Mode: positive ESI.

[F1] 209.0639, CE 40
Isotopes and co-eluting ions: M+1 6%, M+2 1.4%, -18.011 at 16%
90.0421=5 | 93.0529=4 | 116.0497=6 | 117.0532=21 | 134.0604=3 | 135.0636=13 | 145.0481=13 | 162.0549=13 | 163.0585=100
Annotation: Ion formula C10H10NO4+; adduct and structure open. What was isolated is the M+1 isotope of that ion. RT = 232 s

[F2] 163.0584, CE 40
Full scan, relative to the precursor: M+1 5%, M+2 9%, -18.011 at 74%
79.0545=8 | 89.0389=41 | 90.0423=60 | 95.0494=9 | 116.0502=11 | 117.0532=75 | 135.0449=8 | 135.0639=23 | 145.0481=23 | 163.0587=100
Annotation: Ion formula C9H8NO2+; adduct and structure open. What was isolated is the M+1 isotope of that ion. RT = 233 s

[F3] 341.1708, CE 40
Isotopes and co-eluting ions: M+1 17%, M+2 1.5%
55.0546=100 C4H7+ | 59.0495=11 C3H7O+ | 83.0494=22 C5H7O+ | 101.0600=31 C5H9O2+ | 106.0657=10 C7H8N+ | 123.0556=21 C6H7N2O+ | 161.0712=9 C9H9N2O+ | 177.1025=6 C10H13N2O+ | 187.0867=19 C11H11N2O+ | 205.0971=27 C11H13N2O2+
Annotation: Best ion formula, uncertain: C16H25N2O6+. RT = 230 s.
Possible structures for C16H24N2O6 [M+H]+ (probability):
0.28 Miridesap, O=C(O)C1CCCN1C(=O)CCCCC(=O)N1CCCC1C(=O)O
0.72 something else

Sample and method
Source: Homo sapiens
Acquired on: Thermo Fusion Tribrid Orbitrap
Extract: 80% methanol with 0.1% formic acid
Material: feces
Run details: treatment: defined diet; chromatography: Reversed phase; BEH C18 column (2.1 × 100 mm, 1.7 µm particle size; )
Study: Global profiling for human feces
